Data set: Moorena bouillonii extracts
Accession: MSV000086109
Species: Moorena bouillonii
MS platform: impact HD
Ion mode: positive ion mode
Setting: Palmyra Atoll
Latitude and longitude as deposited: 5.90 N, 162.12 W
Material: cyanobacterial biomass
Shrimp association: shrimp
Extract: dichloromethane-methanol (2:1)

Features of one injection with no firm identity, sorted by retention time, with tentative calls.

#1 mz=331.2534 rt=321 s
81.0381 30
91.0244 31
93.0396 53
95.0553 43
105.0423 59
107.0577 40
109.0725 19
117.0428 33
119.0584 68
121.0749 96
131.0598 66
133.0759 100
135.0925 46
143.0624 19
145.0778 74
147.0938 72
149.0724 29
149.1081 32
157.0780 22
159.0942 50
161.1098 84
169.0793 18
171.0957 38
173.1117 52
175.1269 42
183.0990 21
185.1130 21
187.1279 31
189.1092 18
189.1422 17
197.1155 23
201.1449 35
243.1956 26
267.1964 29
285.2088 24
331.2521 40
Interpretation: By mass alone: 131.0598 C8H7N2+.

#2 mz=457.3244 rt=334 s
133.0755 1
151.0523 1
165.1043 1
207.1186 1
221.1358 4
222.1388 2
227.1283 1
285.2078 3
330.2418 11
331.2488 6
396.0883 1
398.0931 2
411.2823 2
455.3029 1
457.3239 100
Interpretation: Neutral losses: C2H6O to 411.2823. By mass alone: 133.0755 C8H9N2+.

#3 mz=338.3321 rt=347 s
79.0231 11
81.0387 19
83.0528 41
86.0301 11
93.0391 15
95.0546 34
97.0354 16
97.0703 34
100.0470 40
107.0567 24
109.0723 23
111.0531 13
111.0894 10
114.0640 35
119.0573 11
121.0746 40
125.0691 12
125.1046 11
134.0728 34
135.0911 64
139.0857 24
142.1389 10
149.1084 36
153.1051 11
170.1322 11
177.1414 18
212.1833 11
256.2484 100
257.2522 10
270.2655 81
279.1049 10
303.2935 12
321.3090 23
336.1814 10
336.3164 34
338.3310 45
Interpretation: Neutral losses: H2O + NH3 to 303.2935. By mass alone: 135.0911 C8H11N2+.

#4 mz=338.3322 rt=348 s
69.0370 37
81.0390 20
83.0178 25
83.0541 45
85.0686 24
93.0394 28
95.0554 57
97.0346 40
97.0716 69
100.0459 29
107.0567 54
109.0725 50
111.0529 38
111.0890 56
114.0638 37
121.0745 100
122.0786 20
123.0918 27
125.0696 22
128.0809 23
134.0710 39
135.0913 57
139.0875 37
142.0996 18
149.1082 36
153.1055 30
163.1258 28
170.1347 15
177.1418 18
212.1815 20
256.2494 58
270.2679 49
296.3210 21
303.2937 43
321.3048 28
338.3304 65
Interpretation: Neutral losses: NH3 to 321.3048, H2O + NH3 to 303.2937, C2H2O to 296.3210, C5H8 to 270.2679. By mass alone: 135.0913 C8H11N2+, 134.0710 C7H8N3+, 123.0918 C7H11N2+.

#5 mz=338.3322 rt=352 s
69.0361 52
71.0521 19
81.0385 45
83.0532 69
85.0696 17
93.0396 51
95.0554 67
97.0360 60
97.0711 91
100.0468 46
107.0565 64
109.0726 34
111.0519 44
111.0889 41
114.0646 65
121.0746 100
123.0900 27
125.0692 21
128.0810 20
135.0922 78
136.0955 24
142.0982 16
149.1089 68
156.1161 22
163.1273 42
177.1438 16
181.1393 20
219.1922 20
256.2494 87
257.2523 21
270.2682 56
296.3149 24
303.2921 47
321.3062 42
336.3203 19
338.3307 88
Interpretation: Neutral losses: C5H8 to 270.2682. By mass alone: 135.0922 C8H11N2+.

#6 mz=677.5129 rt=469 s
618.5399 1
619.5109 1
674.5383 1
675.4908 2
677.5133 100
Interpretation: Likely inorganic or metal-containing ion.

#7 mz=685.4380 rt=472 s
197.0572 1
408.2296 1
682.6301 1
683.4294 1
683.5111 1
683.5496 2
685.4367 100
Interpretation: Composition C42H63NaO4P+; not identified further. Another ion of the same compound would help confirm this.

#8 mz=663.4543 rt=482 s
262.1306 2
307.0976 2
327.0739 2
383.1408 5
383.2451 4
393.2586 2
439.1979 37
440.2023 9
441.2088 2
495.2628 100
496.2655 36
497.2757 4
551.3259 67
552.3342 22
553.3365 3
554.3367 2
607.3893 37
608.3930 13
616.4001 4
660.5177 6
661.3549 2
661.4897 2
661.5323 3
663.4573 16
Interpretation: Composition C42H64O4P+; not identified further. A better scan would help confirm this.

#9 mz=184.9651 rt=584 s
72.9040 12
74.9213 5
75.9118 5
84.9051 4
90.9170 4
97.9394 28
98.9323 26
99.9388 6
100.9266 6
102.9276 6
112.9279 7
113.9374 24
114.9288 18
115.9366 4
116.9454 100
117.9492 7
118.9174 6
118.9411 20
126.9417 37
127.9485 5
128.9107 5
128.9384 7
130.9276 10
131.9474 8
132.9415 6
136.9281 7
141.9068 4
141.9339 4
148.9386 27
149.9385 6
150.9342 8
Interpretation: Likely inorganic or metal-containing ion.

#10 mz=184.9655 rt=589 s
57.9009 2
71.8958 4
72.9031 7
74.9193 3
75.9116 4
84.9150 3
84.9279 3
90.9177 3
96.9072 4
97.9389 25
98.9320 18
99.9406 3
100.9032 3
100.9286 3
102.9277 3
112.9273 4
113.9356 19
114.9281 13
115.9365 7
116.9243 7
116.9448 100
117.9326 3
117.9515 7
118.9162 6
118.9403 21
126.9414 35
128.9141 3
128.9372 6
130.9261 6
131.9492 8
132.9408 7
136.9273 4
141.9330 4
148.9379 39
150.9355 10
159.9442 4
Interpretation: Likely inorganic or metal-containing ion.

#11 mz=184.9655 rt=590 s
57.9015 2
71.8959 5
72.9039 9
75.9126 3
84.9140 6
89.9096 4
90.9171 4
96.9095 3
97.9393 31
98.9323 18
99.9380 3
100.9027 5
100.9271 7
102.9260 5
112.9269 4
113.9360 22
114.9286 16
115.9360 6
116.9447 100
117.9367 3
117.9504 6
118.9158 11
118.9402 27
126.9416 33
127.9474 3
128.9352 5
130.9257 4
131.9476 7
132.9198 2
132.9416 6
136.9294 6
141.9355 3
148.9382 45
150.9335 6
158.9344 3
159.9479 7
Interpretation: Likely inorganic or metal-containing ion.

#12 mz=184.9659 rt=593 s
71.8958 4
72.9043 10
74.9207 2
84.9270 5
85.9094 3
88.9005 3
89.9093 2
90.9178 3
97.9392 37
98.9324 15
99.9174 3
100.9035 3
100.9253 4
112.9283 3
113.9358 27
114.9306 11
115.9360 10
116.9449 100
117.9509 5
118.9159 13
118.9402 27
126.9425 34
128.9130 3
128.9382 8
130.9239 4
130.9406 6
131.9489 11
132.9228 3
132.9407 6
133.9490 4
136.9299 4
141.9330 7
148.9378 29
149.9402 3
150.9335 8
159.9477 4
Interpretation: Likely inorganic or metal-containing ion.

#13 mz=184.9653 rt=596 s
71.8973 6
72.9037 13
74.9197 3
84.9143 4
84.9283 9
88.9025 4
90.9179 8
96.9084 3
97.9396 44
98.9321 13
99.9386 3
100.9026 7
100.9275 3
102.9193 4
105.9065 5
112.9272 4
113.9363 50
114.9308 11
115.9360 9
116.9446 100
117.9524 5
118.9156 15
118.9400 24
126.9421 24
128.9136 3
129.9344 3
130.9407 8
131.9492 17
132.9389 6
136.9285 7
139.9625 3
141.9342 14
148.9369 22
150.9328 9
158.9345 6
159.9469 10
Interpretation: Likely inorganic or metal-containing ion.
